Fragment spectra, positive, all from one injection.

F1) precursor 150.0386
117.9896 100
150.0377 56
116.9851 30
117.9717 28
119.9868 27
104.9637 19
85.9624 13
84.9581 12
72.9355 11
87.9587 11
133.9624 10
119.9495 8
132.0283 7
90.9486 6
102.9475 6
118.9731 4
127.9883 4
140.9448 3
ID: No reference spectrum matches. Formula candidates: C4H8NO5+ (score 0.11, explains 20%). Observed at 8.8 min.

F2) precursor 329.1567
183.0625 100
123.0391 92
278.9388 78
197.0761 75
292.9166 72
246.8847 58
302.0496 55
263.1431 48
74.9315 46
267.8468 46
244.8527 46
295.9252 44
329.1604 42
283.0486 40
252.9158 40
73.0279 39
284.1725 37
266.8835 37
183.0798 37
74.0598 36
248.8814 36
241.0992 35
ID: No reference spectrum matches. No formula scored well. Observed at 7.7 min.

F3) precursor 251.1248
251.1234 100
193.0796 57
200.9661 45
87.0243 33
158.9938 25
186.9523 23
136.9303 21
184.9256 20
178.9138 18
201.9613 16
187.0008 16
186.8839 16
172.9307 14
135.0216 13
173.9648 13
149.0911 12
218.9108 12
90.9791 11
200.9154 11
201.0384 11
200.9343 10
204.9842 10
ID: Ion formula probably C12H20NaO4+. A better scan would help confirm this. Some main peaks are unassigned, so the spectrum may be mixed. Observed at 8.1 min.

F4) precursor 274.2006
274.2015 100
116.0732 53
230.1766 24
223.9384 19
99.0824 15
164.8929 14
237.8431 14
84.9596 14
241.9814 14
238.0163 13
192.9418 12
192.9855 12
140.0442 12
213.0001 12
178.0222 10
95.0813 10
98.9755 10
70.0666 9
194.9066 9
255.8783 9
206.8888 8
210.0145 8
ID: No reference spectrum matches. No formula scored well. Observed at 6.1 min.

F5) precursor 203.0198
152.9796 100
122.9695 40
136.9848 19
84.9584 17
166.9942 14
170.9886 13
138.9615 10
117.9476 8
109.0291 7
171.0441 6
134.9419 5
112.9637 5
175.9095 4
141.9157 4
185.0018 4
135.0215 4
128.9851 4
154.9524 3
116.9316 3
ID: Reads as inorganic or metal-containing ion. Estimated probability 0.80. Observed at 9.0 min.

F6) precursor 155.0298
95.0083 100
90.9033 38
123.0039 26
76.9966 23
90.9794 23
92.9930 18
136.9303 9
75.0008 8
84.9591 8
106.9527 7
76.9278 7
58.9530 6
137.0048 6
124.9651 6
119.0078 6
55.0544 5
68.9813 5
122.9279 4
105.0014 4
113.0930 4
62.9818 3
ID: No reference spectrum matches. No formula scored well. Neutral losses: CH4O to 123.0039, C2H4O2 to 95.0083. Observed at 8.7 min.

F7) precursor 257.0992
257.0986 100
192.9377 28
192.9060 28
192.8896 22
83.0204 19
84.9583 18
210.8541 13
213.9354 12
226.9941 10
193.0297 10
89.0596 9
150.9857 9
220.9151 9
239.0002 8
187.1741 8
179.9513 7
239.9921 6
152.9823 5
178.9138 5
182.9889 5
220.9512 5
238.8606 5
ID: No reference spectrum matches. No formula scored well. Observed at 5.7 min.

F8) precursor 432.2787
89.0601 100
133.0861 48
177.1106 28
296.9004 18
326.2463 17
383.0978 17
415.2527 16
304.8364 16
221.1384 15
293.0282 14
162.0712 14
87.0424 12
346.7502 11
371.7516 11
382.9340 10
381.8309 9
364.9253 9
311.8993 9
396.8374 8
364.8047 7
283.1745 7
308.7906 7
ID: Ion formula probably C18H42NO10+. Another ion of the same compound would help confirm this. Estimated probability 0.53. Observed at 8.0 min.

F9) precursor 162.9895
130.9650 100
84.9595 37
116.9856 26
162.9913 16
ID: Reads as inorganic or metal-containing ion. Estimated probability 0.80. Observed at 8.6 min.

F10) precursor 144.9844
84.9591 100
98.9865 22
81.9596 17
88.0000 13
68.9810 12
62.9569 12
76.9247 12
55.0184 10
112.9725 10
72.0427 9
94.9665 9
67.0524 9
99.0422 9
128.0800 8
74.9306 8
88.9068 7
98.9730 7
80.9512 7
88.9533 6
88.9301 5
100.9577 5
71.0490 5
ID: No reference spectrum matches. No formula scored well. Observed at 6.1 min.

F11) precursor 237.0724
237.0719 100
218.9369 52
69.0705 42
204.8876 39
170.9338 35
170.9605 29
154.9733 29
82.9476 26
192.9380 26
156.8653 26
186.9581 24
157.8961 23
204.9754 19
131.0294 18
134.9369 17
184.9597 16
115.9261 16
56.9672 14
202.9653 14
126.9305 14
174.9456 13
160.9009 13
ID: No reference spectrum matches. No formula scored well. Observed at 5.8 min.

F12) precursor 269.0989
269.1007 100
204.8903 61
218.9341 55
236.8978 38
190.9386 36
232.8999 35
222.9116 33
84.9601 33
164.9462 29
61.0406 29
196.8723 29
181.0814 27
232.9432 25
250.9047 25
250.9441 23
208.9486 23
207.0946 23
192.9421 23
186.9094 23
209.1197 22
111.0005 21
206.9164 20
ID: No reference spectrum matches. No formula scored well. Observed at 6.2 min.

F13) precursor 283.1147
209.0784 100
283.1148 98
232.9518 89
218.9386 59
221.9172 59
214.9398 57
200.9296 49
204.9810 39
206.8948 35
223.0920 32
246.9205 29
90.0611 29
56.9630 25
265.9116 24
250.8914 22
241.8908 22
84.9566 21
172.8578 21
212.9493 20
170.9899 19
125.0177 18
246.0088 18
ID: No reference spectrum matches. No formula scored well. Neutral losses: C2H4O2 to 223.0920. Observed at 6.9 min.

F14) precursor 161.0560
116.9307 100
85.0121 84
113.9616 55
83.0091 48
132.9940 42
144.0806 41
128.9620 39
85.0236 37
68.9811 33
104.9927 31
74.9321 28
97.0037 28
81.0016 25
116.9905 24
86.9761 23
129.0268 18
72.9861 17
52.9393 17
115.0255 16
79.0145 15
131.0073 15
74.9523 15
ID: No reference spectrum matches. No formula scored well. Neutral losses: C4H8 to 104.9927, C6H6 to 83.0091. Observed at 8.9 min.

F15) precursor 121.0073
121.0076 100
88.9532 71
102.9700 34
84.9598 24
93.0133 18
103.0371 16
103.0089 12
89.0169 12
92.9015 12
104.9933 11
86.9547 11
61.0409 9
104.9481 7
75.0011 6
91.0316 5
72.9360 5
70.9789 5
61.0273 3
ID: Reads as inorganic or metal-containing ion. Estimated probability 0.80. Observed at 8.1 min.

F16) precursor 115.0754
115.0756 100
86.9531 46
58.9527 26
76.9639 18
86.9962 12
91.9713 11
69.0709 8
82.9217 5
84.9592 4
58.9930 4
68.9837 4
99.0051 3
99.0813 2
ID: Likely formula C6H10O2 ([M+H]+, ion C6H11O2+). Observed at 6.1 min.

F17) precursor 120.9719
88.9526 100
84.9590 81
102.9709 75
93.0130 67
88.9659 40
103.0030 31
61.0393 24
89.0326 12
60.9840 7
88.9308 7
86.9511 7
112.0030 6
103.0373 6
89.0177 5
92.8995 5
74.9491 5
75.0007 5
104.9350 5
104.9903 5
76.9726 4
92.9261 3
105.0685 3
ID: Reads as inorganic or metal-containing ion. Estimated probability 0.80. Observed at 6.8 min.

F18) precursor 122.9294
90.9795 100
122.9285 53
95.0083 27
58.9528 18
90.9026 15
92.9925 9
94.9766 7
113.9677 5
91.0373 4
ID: Reads as inorganic or metal-containing ion. Estimated probability 0.80. Observed at 5.8 min.

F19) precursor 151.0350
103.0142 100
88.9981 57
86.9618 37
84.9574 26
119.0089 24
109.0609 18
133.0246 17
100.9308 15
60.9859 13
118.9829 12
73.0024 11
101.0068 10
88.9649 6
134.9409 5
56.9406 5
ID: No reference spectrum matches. No formula scored well. Neutral losses: H2O to 133.0246, CH4O to 119.0089. Observed at 8.1 min.

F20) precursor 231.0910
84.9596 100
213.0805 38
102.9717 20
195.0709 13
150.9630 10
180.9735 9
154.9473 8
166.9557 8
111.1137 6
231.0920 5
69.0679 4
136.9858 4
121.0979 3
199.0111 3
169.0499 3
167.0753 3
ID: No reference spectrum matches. Formula candidates: C9H21KO2P+ (score 0.08, explains 43%). Neutral losses: H2O to 213.0805, 2 H2O to 195.0709. Observed at 8.4 min.

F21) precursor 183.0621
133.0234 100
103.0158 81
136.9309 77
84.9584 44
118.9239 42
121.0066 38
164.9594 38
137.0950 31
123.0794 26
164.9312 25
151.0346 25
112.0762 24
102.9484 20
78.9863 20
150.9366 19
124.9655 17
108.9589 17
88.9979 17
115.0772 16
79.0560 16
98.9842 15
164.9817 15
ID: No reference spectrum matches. No formula scored well. Neutral losses: CH4O to 151.0346. Observed at 7.7 min.

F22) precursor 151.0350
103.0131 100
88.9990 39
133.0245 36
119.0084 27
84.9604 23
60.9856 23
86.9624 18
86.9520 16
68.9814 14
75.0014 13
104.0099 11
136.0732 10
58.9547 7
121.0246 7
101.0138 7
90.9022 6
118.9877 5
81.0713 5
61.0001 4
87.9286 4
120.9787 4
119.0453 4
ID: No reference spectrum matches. No formula scored well. Neutral losses: H2O to 133.0245, CH4O to 119.0084. Observed at 7.0 min.

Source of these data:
MS platform: 6545 Q-TOF LC/MS
Sample: run type: blank
Study: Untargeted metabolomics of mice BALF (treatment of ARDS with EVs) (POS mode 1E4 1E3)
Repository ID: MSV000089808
